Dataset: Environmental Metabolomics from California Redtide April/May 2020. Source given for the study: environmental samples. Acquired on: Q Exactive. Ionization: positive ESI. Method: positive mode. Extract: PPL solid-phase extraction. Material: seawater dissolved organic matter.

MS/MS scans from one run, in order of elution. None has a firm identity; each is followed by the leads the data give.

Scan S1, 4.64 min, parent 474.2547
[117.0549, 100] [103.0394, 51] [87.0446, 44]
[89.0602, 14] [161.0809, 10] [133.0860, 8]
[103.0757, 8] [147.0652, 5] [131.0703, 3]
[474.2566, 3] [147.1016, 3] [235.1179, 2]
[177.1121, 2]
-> Fragment formulas: 117.0549 C5H9O3+, 103.0394 C4H7O3+. Likely COC(=O)COCCOCCOCCOCCOCCOCCOCCOCC(=O)O (C19H36O12, [M+NH4]+).
Candidates for C19H36O12 [M+NH4]+, with the chance of each: COC(=O)COCCOCCOCCOCCOCCOCCOCCOCC(=O)O 72%; something else 28%

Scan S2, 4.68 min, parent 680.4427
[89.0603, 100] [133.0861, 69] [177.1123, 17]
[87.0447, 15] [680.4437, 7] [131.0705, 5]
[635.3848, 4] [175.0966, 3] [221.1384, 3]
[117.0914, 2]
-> Peaks explained: 177.1123 C8H17O4+, 89.0603 C4H9O2+. C30H66NO15+; most likely C30H62O15 as [M+NH4]+. No structure assigned.
Candidates for C30H62O15 [M+NH4]+, with the chance of each: CCOCCOCCOCCOCCOCCOCCOCCOCCOCCOCCOCCOCCOCCOCCO 43%; OCCOCCOCCOCCOCCOCCOCCCCOCCOCCOCCOCCOCCOCCOCCO 17%; something else 40%

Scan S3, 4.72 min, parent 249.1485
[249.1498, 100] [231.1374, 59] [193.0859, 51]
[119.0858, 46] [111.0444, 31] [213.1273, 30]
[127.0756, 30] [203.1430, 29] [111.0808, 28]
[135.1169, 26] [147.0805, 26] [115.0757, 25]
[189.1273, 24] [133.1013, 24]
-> Losses from the precursor: 2 H2O to 213.1273, CH2O2 to 203.1430, C4H8 to 193.0859, C2H4O2 to 189.1273. Main product ions: 193.0859 C11H13O3+, 119.0858 C9H11+. C15H21O3+; most likely C15H20O3 as [M+H]+. No structure assigned.

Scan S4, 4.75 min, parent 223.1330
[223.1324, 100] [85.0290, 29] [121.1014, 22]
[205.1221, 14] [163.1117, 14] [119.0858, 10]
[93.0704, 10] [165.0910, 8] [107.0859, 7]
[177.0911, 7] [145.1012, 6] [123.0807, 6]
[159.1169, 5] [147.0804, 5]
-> Losses from the precursor: C2H6O to 177.0911, C2H4O2 to 163.1117, CH2O2 + H2O to 159.1169. Fragments: 163.1117 C11H15O+, 119.0858 C9H11+, 85.0290 C4H5O2+. C13H19O3+; most likely C13H18O3 as [M+H]+. No structure assigned.

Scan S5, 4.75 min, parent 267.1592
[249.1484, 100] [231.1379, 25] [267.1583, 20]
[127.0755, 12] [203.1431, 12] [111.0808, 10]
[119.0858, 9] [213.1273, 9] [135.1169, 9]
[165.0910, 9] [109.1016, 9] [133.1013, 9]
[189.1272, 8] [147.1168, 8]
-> Losses from the precursor: CH2O2 + H2O to 203.1431. Main product ions: 231.1379 C15H19O2+, 203.1431 C14H19O+, 127.0755 C7H11O2+. C15H23O4+; most likely C15H22O4 as [M+H]+. No structure assigned.

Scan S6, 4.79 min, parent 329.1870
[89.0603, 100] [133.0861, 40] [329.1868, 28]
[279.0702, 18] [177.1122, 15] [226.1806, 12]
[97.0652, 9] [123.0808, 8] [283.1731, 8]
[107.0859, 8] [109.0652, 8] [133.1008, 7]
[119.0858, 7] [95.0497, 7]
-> By mass alone: 119.0858 C9H11+, 109.0652 C7H9O+, 107.0859 C8H11+, 97.0652 C6H9O+, 95.0497 C6H7O+, 89.0603 C4H9O2+. No confident formula. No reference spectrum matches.

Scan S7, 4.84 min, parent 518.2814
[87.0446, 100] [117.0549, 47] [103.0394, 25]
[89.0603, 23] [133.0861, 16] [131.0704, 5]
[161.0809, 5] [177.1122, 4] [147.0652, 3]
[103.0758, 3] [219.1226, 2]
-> Fragment formulas: 117.0549 C5H9O3+, 103.0394 C4H7O3+, 89.0603 C4H9O2+, 87.0446 C4H7O2+. C21H44NO13+; most likely C21H40O13 as [M+NH4]+. No structure assigned.
Candidates for C21H40O13 [M+NH4]+, with the chance of each: COC(=O)COCCOCCOCCOCCOCCOCCOCCOCCOCC(=O)O 22%; C=CC(=O)OCOCOCOCOCCOCCOCCOCCOCCOCCOCCO 4%; something else 74%

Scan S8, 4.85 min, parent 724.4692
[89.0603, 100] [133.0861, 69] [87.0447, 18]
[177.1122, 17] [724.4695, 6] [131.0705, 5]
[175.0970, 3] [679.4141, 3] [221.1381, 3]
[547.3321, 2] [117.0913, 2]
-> Fragment formulas: 89.0603 C4H9O2+, 87.0447 C4H7O2+. Tentative composition C32H70NO16+.
Candidates for C32H66O16 [M+NH4]+, with the chance of each: OCCOCCOCCOCCOCCOCCOCCOCCCCOCCOCCOCCOCCOCCOCCOCCO (in silico) 11%; CCOCCOCCOCCOCCOCCOCCOCCOCCOCCOCCOCCOCCOCCOCCOCCO 4%; something else 85%

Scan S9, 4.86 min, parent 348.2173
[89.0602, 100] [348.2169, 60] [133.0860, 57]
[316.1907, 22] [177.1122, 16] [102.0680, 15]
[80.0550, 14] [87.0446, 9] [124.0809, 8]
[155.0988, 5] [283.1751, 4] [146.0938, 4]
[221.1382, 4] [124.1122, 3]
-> Tentative composition C20H30NO4+. This scan alone may not settle the call.

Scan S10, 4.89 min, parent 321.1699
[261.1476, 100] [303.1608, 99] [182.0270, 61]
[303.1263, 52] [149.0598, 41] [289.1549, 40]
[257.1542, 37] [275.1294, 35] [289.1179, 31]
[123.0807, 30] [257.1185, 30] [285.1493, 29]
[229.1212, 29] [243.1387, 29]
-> Losses from the precursor: H2O to 303.1608, 2 H2O to 285.1493, C2H6O to 275.1294, CH2O2 + H2O to 257.1542. No confident formula. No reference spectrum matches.

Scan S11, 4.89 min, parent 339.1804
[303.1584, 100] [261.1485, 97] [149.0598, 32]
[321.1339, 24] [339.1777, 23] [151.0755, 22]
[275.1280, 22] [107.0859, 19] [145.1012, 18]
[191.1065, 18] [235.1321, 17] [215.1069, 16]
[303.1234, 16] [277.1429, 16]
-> Fragments: 275.1280 C16H19O4+, 151.0755 C9H11O2+, 149.0598 C9H9O2+. C18H27O6+; most likely C18H26O6 as [M+H]+. No structure assigned.

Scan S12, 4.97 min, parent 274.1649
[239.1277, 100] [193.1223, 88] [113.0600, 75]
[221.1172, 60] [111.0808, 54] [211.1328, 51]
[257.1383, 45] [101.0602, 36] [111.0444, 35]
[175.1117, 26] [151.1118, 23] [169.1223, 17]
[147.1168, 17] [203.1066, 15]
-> Losses from the precursor: H2O + NH3 to 239.1277. Fragments: 221.1172 C13H17O3+, 193.1223 C12H17O2+, 113.0600 C6H9O2+. C13H24NO5+; most likely C13H20O5 as [M+NH4]+. No structure assigned.
Candidates for C13H20O5 [M+NH4]+, with the chance of each: CC1CC(C)(C2OC(=O)C(C)C(O)C2C)OC1=O 37%; CC(=O)C1(C)CC2(O)CC(C)(C(C)=O)OC2(C)O1 8%; something else 55%

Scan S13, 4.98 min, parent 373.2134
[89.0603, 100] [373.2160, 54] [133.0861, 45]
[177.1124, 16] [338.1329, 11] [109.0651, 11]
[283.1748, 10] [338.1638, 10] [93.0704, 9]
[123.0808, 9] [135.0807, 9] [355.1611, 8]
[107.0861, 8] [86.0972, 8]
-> By mass alone: 109.0651 C7H9O+, 107.0861 C8H11+, 93.0704 C7H9+, 89.0603 C4H9O2+, 86.0972 C5H12N+. Formula candidates: C19H34O5P+ (78% of fragment height). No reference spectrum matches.

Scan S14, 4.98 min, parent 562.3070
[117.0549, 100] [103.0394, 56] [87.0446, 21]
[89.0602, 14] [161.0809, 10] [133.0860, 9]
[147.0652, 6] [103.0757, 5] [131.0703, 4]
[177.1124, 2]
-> [M+NH4]+ of C23H44O14; best candidate, uncertain: COC(=O)COCCOCCOCCOCCOCCOCCOCCOCCOCCOCC(=O)O.
Candidates for C23H44O14 [M+NH4]+, with the chance of each: COC(=O)COCCOCCOCCOCCOCCOCCOCCOCCOCCOCC(=O)O 63%; something else 37%

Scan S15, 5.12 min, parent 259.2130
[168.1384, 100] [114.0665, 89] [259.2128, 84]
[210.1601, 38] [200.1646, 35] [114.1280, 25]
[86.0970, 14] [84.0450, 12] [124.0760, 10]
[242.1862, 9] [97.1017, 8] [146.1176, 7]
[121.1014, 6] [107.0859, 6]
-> Fragment formulas: 168.1384 C10H18NO+, 114.0665 C4H8N3O+. C12H27N4O2+; most likely C12H26N4O2 as [M+H]+. No structure assigned.

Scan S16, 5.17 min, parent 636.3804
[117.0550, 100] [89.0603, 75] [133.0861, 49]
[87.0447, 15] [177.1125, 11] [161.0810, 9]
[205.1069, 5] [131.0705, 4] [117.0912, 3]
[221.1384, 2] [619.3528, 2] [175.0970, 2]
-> Assigned ions: 117.0550 C5H9O3+, 89.0603 C4H9O2+, 87.0447 C4H7O2+. Likely COC(=O)COCCOCCOCCOCCOCCOCCOCCOCCOCCOCCOCCOCCO (C27H54O15, [M+NH4]+).
Candidates for C27H54O15 [M+NH4]+, with the chance of each: COC(=O)COCCOCCOCCOCCOCCOCCOCCOCCOCCOCCOCCOCCO 73%; O=C(O)CCOCCOCCOCCOCCOCCOCCOCCOCCOCCOCCOCCOCCO 6%; something else 21%

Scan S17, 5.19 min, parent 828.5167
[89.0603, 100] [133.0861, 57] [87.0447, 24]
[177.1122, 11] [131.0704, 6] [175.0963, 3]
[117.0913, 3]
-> Peaks explained: 177.1122 C8H17O4+, 131.0704 C6H11O3+, 89.0603 C4H9O2+, 87.0447 C4H7O2+. Likely OCCOCCOCCOCCOCCOCCOCCOCCOCCOCCOCCOCCOCCOCCOCCOCCOCCOCCO (C36H74O19, [M+NH4]+). Likely class: Organooxygen compounds.
Candidates for C36H74O19 [M+NH4]+, with the chance of each: OCCOCCOCCOCCOCCOCCOCCOCCOCCOCCOCCOCCOCCOCCOCCOCCOCCOCCO 70%; something else 30%

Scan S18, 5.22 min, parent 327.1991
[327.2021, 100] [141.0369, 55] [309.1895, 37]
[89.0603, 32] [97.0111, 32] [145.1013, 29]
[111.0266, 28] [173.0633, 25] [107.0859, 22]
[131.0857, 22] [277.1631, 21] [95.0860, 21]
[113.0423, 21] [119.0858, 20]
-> Losses from the precursor: H2O to 309.1895. By mass alone: 119.0858 C9H11+, 107.0859 C8H11+, 95.0860 C7H11+, 89.0603 C4H9O2+. No confident formula. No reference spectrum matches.

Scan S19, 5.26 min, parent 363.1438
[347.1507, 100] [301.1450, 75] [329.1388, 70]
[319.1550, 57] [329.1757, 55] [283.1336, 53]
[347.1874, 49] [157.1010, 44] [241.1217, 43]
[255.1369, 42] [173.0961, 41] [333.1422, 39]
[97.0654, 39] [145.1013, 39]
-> Losses from the precursor: CO2 to 319.1550. Main product ions: 319.1550 C18H23O5+, 301.1450 C18H21O4+, 283.1336 C18H19O3+, 173.0961 C12H13O+, 157.1010 C12H13+, 97.0654 C6H9O+. Composition C19H23O7+; not identified further.

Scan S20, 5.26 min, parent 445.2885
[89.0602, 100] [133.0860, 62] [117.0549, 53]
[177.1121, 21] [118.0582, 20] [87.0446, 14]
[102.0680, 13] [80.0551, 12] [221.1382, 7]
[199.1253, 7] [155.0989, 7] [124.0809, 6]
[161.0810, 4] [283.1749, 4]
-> By mass alone: 117.0549 C5H9O3+, 89.0602 C4H9O2+, 87.0446 C4H7O2+. No confident formula. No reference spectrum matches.

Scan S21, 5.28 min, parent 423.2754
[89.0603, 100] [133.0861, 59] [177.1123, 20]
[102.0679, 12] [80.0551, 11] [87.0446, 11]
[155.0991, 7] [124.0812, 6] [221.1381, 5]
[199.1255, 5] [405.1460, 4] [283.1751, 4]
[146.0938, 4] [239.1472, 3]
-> By mass alone: 89.0603 C4H9O2+, 87.0446 C4H7O2+. Formula candidates: C24H39O6+ (60% of fragment height). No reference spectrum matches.

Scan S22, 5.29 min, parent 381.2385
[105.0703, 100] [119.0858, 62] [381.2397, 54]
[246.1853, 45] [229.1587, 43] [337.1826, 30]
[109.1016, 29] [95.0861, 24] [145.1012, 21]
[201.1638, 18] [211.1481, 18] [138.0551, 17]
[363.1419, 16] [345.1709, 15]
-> By mass alone: 138.0551 C7H8NO2+, 119.0858 C9H11+, 109.1016 C8H13+, 105.0703 C8H9+, 95.0861 C7H11+. No confident formula. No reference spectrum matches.

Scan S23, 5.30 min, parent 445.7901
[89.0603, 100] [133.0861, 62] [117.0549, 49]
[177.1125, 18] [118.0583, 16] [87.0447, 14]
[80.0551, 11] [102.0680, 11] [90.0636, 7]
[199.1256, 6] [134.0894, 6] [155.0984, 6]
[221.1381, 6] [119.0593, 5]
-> By mass alone: 117.0549 C5H9O3+, 89.0603 C4H9O2+, 87.0447 C4H7O2+. No confident formula. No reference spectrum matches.

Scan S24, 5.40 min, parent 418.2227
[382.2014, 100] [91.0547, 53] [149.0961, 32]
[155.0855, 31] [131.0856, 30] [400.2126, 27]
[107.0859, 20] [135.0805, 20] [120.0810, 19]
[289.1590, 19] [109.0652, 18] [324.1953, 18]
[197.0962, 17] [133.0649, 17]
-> Fragment formulas: 149.0961 C10H13O+, 91.0547 C7H7+. Composition C23H32NO6+; not identified further.

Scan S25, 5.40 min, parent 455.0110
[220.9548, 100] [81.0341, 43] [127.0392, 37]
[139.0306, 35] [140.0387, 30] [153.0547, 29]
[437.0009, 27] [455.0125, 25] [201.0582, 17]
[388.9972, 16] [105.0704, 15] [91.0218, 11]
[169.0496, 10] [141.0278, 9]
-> By mass alone: 153.0547 C8H9O3+, 127.0392 C6H7O3+, 105.0704 C8H9+, 81.0341 C5H5O+. No confident formula. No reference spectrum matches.

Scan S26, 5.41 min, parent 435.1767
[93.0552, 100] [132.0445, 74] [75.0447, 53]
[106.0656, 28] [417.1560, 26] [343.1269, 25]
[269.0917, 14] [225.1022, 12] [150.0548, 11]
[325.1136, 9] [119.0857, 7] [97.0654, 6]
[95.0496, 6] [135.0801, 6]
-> Fragment formulas: 132.0445 C8H6NO+, 106.0656 C7H8N+, 93.0552 C3H9O3+, 75.0447 C3H7O2+. C21H27N2O8+; most likely C21H26N2O8 as [M+H]+. No structure assigned.
Candidates for C21H26N2O8 [M+H]+, with the chance of each: O=C(Nc1ccc(Cc2ccc(NC(=O)OCC(O)CO)cc2)cc1)OCC(O)CO (in silico) 20%; O=C(Nc1ccc(Cc2ccc(NC(=O)OC(CO)CO)cc2)cc1)OC(CO)CO 3%; something else 77%

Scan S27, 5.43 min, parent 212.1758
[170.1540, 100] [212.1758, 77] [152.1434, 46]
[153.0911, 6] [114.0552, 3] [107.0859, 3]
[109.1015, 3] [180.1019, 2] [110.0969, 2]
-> Fragments: 170.1540 C10H20NO+, 152.1434 C10H18N+. C11H22N3O+; most likely C11H21N3O as [M+H]+. No structure assigned.

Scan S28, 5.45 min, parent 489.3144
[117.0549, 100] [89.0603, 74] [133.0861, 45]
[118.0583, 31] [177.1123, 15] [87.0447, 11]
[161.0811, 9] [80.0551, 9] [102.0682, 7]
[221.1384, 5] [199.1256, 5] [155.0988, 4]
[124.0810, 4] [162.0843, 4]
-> By mass alone: 117.0549 C5H9O3+, 89.0603 C4H9O2+, 87.0447 C4H7O2+. No confident formula. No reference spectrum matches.

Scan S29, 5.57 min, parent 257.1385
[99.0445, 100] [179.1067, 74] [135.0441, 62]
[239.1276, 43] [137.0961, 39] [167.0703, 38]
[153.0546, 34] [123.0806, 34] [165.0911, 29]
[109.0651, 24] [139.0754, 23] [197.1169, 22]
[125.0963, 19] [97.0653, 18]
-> Losses from the precursor: C5H8O4 to 125.0963. Fragments: 179.1067 C11H15O2+, 99.0445 C5H7O2+. C13H21O5+; most likely C13H20O5 as [M+H]+. No structure assigned.
